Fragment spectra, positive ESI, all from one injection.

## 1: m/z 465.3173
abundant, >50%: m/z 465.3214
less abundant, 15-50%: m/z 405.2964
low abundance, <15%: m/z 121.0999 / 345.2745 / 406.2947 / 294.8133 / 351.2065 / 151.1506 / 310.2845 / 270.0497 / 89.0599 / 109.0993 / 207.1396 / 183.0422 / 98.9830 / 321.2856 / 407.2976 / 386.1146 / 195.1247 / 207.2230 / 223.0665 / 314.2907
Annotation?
Losses from the precursor: C2H4O2 to 405.2964. By mass alone: 89.0599 C4H9O2+. Often a marker: 89.0599 (polyethylene glycol unit); isomers are possible. Retention time: 7.7 min.

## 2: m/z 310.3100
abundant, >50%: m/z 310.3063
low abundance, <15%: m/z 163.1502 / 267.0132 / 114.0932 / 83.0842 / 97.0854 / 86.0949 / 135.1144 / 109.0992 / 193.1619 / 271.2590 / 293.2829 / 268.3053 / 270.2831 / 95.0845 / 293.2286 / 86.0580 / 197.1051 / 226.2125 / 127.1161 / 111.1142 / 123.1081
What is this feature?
Ion formula probably C20H40NO+. Retention time: 7.8 min.

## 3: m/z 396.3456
abundant, >50%: m/z 132.1018 [C6H14NO2+]
less abundant, 15-50%: m/z 86.0948 [C5H12N+] / 396.3470 [C24H46NO3+ (precursor)] / 378.3452
low abundance, <15%: m/z 251.1773 / 147.1191 / 283.2507 / 121.0983 / 202.0981 / 213.1216 / 199.0834 / 285.2176 / 133.0963 / 311.2614 / 353.3037 [C22H41O3+ loss of C2H5N] / 394.3528 / 335.2960 / 243.2500 / 305.3161 [C22H41+ loss of C2H5NO3]
What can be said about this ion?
Probably FA 18:1 amide of leucine, C24H45NO3, as [M+H]+. Confidence 0.77. Retention time: 7.7 min.

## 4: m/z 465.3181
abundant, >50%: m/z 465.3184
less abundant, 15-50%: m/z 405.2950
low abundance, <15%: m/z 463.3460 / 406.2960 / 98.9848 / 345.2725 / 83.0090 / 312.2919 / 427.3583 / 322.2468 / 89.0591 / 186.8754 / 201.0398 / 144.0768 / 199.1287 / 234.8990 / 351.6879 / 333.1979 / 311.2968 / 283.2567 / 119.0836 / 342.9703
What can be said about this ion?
Ion formula probably C25H46NaO6+. A better scan would help confirm this. Retention time: 7.7 min.

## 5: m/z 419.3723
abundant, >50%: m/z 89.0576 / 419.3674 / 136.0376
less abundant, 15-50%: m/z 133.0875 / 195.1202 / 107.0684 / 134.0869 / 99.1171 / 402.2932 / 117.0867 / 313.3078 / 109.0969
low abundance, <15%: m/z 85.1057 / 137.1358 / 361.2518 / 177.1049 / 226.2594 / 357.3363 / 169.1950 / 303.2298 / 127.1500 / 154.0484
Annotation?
Ion C24H51O5+, likely [M+H]+ of C24H50O5; structure open. Retention time: 8.0 min.

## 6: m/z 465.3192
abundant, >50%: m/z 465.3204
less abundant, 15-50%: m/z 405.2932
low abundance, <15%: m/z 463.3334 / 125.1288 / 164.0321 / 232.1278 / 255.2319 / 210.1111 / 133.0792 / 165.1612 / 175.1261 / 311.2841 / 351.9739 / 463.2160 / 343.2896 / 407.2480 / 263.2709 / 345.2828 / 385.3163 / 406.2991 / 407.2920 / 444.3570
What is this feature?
Ion formula probably C27H45O6+. A better scan would help confirm this. Retention time: 7.8 min.

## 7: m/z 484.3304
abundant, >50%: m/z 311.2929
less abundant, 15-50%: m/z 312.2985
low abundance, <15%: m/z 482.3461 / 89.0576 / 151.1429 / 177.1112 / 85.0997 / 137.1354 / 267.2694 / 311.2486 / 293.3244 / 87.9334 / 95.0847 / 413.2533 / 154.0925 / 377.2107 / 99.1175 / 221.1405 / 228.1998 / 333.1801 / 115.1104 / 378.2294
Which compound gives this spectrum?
By mass alone: 95.0847 C7H11+, 85.0997 C6H13+. Retention time: 7.9 min.

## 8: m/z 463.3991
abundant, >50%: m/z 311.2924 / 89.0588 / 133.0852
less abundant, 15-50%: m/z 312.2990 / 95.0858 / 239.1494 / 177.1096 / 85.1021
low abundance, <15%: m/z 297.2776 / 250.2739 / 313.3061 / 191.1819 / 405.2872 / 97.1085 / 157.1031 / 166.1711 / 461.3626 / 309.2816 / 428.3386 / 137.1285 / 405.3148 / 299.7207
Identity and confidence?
Candidate ion formulas, none certain: C26H55O6+ 0.14. By mass alone: 95.0858 C7H11+, 89.0588 C4H9O2+. Often a marker: 89.0588 (polyethylene glycol unit); isomers are possible. Retention time: 8.0 min.

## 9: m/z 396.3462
abundant, >50%: m/z 86.0956 [C5H12N+] / 132.0995
less abundant, 15-50%: m/z 396.3410 [C24H46NO3+ (precursor)] / 133.1061
low abundance, <15%: m/z 93.0687 [C7H9+] / 350.3381 [C23H44NO+ loss of CH2O2] / 135.1137 / 394.3230 / 173.1361 / 239.0612 / 330.3124 [C23H40N+ loss of CH6O3] / 369.3181 / 377.3179 / 221.2280 / 343.1813 / 185.0906 / 217.1517 / 378.3336 [C24H44NO2+ loss of H2O] / 133.0894 / 139.0756 [C8H11O2+] / 282.2821 / 326.8490
What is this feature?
A weak lead: FA 18:1 amide of leucine, C24H45NO3, [M+H]+. A better scan would help confirm this. Confidence 0.54. Retention time: 7.7 min.

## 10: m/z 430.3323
abundant, >50%: m/z 283.2634 [C18H35O2+]
less abundant, 15-50%: m/z 166.0837 / 120.0807 [C8H10N+]
low abundance, <15%: m/z 309.2764 [C20H37O2+] / 430.3295 [C27H44NO3+ (precursor)] / 283.2280 / 167.0880 / 195.1198
What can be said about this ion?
A weak lead: FA 18:1 amide of phenylalanine, C27H43NO3, [M+H]+. Confidence 0.62. Retention time: 7.7 min.

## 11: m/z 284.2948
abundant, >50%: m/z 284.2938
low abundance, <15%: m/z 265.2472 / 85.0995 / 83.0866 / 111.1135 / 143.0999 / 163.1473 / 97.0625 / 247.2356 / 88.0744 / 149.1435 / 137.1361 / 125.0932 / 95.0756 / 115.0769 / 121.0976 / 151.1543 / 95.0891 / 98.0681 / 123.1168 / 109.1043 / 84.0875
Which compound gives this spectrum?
Composition C18H38NO+; not identified further. Retention time: 7.8 min.

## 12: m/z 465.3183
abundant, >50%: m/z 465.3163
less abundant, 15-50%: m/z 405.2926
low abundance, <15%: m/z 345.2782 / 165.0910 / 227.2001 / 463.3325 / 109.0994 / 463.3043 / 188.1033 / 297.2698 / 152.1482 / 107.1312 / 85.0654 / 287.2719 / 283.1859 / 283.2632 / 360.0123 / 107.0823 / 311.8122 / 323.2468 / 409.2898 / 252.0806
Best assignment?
Ion formula probably C27H45O6+. A better scan would help confirm this. Retention time: 7.8 min.

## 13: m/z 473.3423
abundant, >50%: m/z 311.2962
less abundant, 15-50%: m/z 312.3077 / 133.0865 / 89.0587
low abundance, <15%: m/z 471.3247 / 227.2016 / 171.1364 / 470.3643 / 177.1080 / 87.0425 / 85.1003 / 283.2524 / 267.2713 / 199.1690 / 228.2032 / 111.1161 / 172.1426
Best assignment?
Ion formula probably C26H49O7+. A better scan would help confirm this. Retention time: 7.9 min.

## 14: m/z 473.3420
abundant, >50%: m/z 311.2940 [C20H39O2+]
less abundant, 15-50%: m/z 89.0579 / 312.2956 / 177.1098 / 133.0842
low abundance, <15%: m/z 227.2009 [C14H27O2+] / 155.0991 / 171.1339 / 267.2676 [C18H35O+] / 87.0441 [C4H7O2+] / 95.0819 / 115.1090 / 102.0685 / 178.1192 / 280.0562 / 109.0975
Which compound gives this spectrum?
Ion formula probably C26H49O7+. A better scan would help confirm this. Confidence 0.71. Retention time: 7.9 min.
Possible structures for C26H48O7 [M+H]+ (probability): 0.27 2,2-dicyclohexyl-1,4,7,10,13,16,19-heptaoxacyclohenicosane, C1CCC(C2(C3CCCCC3)COCCOCCOCCOCCOCCOCCO2)CC1; 0.73 none of these

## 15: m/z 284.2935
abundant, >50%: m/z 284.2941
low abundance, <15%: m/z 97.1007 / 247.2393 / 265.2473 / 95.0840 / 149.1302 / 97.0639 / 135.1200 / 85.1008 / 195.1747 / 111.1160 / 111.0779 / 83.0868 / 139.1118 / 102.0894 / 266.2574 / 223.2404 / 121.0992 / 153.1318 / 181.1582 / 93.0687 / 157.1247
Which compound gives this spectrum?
Ion formula probably C18H38NO+. Retention time: 7.7 min.

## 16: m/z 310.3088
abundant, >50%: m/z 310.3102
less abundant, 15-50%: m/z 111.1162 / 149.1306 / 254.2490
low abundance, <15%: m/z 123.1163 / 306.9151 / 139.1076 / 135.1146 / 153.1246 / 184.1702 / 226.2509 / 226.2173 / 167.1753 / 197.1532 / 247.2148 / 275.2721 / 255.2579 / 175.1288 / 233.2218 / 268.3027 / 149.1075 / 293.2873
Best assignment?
Ion C20H40NO+, likely [M+H]+ of C20H39NO; structure open. Retention time: 7.8 min.

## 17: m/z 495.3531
abundant, >50%: m/z 311.2936 [C20H39O2+]
less abundant, 15-50%: m/z 133.0845 / 312.2985 / 177.1115 / 89.0591
low abundance, <15%: m/z 171.1367 [C10H19O2+] / 221.1351 / 227.2021 / 313.2966 / 493.3448 / 87.0430 [C4H7O2+] / 102.0682 / 97.1009 [C7H13+] / 155.0965
Which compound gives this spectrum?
Ion formula probably C24H52N2O6P+. A better scan would help confirm this. Confidence 0.80. Retention time: 7.9 min.

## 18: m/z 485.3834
abundant, >50%: m/z 485.3801 [C28H53O6+ (precursor)]
less abundant, 15-50%: m/z 311.2936 [C20H39O2+]
low abundance, <15%: m/z 312.2952 / 483.3254 / 95.0852 [C7H11+] / 166.0911 / 89.0610 / 144.0743 / 81.0305 / 85.1003 [C6H13+]
Which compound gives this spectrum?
Ion formula probably C28H53O6+. Confidence 0.59. Retention time: 8.0 min.
Possible structures for C28H52O6 [M+H]+ (probability): 0.20 C=C(C)C(=O)OCCOCCOCCOC(=O)CCCCCCCCCCCCCCCCC; 0.03 2-(2-docosanoyloxypropanoyloxy)propanoic acid, CCCCCCCCCCCCCCCCCCCCCC(=O)OC(C)C(=O)OC(C)C(=O)O; 0.77 none of these

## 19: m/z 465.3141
abundant, >50%: m/z 465.3167 [C25H46NaO6+ (precursor)]
less abundant, 15-50%: m/z 405.3000 [C25H41O4+ loss of H5NaO2]
low abundance, <15%: m/z 345.2746 / 157.1212 [C9H17O2+] / 239.1519 / 463.3057 / 227.2040 / 265.1581 / 405.3534 / 160.8766 / 270.2554 / 377.1383 / 107.0854 [C8H11+] / 167.0664 [C7H12NaO3+] / 250.9122 / 427.1615 / 229.9402 / 309.2782 [C20H37O2+] / 242.2512 / 247.2406 [C18H31+] / 345.2285 / 79.0551
What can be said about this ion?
Ion formula probably C25H46NaO6+. Retention time: 7.8 min.

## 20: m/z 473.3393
abundant, >50%: m/z 311.2926 [C20H39O2+]
less abundant, 15-50%: m/z 89.0580 / 312.2966 / 133.0842
low abundance, <15%: m/z 177.1125 / 171.1356 [C10H19O2+] / 221.1374 / 87.0423 [C4H7O2+] / 227.1960 / 267.2711 / 155.1026
Annotation?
Ion formula probably C28H45N2O4+. A better scan would help confirm this. Confidence 0.73. Retention time: 8.0 min.

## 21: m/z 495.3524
abundant, >50%: m/z 311.2942 [C20H39O2+]
less abundant, 15-50%: m/z 133.0857 / 89.0590 / 312.2976
low abundance, <15%: m/z 177.1106 / 221.1346 / 171.1371 [C10H19O2+] / 155.0986 / 199.1664 [C12H23O2+] / 267.2670 [C18H35O+]
Annotation?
Ion formula probably C24H52N2O6P+. A better scan would help confirm this. Confidence 0.80. Retention time: 7.9 min.

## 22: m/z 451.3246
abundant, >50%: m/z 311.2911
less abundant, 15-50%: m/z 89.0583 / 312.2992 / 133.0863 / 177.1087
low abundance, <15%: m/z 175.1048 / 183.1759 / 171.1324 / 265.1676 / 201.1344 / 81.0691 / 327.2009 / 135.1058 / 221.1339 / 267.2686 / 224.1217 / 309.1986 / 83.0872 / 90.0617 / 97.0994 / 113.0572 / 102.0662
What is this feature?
By mass alone: 97.0994 C7H13+, 89.0583 C4H9O2+, 81.0691 C6H9+. Often a marker: 89.0583 (polyethylene glycol unit); isomers are possible. Retention time: 8.0 min.

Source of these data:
Organism: Homo sapiens
Mass spectrometer: maXis
Study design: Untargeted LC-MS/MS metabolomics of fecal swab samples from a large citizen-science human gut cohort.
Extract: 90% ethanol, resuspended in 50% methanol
Material: feces
Clinical group: unhealthy (not otherwise specified)
Data set: AmericanGut3K dataset
